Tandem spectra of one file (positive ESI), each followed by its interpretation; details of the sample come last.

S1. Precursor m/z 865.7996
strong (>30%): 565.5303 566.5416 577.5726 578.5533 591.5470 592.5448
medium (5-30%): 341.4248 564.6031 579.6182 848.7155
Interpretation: Tentative composition C53H105N2O6+. This scan alone may not settle the call. RT = 28.3 min.
Peak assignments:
m/z 591.5470 C37H71N2O3+
m/z 578.5533 C37H72NO3+
m/z 565.5303 C35H69N2O3+

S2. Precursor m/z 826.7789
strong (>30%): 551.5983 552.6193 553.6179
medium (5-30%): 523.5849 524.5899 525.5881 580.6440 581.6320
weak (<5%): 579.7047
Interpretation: Tentative composition C51H102NO6+. The selected precursor is its M+2 isotope peak. RT = 28.3 min

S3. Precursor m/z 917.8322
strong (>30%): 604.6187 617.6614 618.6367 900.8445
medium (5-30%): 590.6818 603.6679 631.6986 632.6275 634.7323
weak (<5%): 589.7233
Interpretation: Tentative composition C57H109N2O6+. This ion alone may not settle the call. RT = 28.4 min

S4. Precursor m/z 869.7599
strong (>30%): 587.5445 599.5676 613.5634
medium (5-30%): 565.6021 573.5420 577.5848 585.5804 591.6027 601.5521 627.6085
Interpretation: Tentative composition C56H101O6+. This scan alone may not settle the call. RT = 28.4 min

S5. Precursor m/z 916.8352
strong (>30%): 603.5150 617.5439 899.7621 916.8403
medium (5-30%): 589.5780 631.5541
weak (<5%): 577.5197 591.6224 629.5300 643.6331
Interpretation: Tentative composition C58H110NO6+. RT = 28.5 min

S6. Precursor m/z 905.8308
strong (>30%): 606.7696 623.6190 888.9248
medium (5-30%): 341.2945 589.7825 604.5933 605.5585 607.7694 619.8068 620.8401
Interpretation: Tentative composition C56H109N2O6+. This ion alone may not settle the call. RT = 28.5 min

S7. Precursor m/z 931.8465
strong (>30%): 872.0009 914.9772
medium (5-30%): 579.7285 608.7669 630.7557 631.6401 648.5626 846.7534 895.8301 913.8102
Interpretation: Tentative composition C58H111N2O6+. This ion alone may not settle the call. RT = 28.5 min

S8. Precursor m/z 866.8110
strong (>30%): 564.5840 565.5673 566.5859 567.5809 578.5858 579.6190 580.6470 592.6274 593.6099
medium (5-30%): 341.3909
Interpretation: Tentative composition C54H106NO6+. The selected precursor is its M+2 isotope peak. RT = 28.5 min

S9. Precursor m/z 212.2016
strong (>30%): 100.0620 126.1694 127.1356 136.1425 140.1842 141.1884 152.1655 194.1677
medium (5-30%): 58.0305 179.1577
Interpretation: Tentative composition C13H26NO+. Much of the strong signal is not assigned to this ion. RT = 28.5 min

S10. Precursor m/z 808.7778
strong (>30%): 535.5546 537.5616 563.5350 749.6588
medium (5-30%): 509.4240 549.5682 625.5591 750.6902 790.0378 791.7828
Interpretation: Tentative composition C51H102NO5+. RT = 28.5 min

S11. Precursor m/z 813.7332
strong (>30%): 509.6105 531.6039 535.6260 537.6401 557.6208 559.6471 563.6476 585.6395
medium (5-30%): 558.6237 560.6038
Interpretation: Tentative composition C51H98NaO5+. This ion alone may not settle the call. RT = 28.5 min

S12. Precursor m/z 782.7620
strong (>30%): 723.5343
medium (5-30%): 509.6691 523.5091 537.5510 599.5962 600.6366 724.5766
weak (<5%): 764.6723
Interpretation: Tentative composition C49H100NO5+. Much of the strong signal is not assigned to this ion. RT = 28.6 min

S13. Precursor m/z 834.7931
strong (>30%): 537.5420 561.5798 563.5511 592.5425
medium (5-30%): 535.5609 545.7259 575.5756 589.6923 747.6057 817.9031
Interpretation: Tentative composition C53H104NO5+. RT = 28.6 min

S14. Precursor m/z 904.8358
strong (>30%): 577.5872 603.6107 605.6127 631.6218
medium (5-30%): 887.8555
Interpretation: Tentative composition C57H110NO6+. This scan alone may not settle the call. RT = 28.6 min.
Peak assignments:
m/z 603.6107 C41H79O2+

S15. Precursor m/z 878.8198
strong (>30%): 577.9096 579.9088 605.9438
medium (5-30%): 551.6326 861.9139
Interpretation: Tentative composition C55H108NO6+. Much of the strong signal is not assigned to this ion. RT = 28.7 min

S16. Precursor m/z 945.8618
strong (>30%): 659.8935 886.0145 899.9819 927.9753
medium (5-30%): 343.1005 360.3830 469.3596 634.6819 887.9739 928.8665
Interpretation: Tentative composition C59H113N2O6+. This ion alone may not settle the call. Much of the strong signal is not assigned to this ion. RT = 28.7 min

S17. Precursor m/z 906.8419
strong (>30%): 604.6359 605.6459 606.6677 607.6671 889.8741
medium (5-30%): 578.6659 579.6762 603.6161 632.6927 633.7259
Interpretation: Tentative composition C57H110NO6+. The selected precursor is its M+2 isotope peak. RT = 28.7 min

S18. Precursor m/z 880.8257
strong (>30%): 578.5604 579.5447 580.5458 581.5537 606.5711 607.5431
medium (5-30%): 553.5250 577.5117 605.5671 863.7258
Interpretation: Ion formula C55H108NO6+; adduct and structure open. The selected precursor is its M+2 isotope peak. RT = 28.7 min

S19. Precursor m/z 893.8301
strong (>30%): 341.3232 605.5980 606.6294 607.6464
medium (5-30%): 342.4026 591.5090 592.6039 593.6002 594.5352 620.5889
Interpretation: Tentative composition C55H109N2O6+. This ion alone may not settle the call. RT = 28.7 min

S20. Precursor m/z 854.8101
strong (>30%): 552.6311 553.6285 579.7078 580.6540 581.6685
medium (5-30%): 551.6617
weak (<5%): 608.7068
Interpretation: Ion formula C53H106NO6+; adduct and structure open. The selected precursor is its M+2 isotope peak. RT = 28.7 min

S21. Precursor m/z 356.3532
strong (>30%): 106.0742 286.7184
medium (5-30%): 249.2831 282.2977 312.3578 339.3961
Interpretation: Ion formula C22H46NO2+; adduct and structure open. RT = 28.8 min

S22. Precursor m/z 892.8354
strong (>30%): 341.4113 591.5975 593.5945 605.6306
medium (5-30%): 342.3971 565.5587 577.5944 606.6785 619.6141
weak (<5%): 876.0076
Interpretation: Tentative composition C56H110NO6+. RT = 28.8 min

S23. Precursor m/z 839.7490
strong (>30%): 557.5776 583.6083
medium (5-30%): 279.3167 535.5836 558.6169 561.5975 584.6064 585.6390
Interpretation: Tentative composition C53H100NaO5+. This ion alone may not settle the call. RT = 28.8 min

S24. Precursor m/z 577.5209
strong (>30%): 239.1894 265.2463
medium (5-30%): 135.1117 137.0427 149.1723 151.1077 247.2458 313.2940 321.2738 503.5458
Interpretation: Tentative composition C37H69O4+. This scan alone may not settle the call. Much of the strong signal is not assigned to this ion. RT = 28.9 min

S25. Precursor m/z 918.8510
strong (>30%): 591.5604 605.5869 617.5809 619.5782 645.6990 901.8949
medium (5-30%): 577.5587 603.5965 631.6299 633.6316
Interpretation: Tentative composition C58H112NO6+. RT = 28.9 min

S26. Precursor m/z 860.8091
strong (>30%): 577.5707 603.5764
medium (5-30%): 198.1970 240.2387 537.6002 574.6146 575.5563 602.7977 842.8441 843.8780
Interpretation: Tentative composition C55H106NO5+. RT = 28.9 min

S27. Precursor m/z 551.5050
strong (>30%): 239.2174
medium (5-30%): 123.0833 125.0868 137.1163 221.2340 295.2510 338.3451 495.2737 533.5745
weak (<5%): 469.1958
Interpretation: Ion formula C35H67O4+; adduct and structure open. This scan alone may not settle the call. RT = 28.9 min

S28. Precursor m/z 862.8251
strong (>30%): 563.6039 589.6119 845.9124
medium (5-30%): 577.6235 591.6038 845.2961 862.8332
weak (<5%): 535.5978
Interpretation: Ion formula C55H108NO5+; adduct and structure open. This scan alone may not settle the call. RT = 28.9 min

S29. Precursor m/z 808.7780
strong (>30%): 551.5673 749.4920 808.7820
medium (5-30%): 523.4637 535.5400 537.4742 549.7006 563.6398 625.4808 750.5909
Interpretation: Tentative composition C51H102NO5+. This scan alone may not settle the call. RT = 28.9 min

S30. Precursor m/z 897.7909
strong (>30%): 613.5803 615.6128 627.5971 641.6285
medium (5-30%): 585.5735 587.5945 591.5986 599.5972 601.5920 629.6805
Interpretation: Tentative composition C56H106NaO6+. This ion alone may not settle the call. RT = 28.9 min

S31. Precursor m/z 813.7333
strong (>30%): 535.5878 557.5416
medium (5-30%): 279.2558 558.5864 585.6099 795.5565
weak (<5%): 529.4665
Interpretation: Tentative composition C51H98NaO5+. This ion alone may not settle the call. RT = 28.9 min

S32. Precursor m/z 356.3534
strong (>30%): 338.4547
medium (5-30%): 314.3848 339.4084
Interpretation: Ion formula C22H46NO2+; adduct and structure open. Much of the strong signal is not assigned to this ion. RT = 28.9 min

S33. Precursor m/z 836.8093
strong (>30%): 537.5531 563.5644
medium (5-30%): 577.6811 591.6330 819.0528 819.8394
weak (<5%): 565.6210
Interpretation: Tentative composition C53H106NO5+. RT = 29.0 min

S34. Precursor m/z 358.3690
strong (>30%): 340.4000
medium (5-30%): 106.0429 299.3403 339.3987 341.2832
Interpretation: Tentative composition C22H48NO2+. RT = 29.0 min

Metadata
Source: Homo sapiens
MS platform: LTQ Orbitrap Velos
Study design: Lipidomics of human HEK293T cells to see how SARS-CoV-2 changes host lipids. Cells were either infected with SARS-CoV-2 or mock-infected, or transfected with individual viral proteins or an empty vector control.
This injection: material: cells; treatment: viral protein NSP10 plasmid; time: 48 h; strain: HEK293T
Data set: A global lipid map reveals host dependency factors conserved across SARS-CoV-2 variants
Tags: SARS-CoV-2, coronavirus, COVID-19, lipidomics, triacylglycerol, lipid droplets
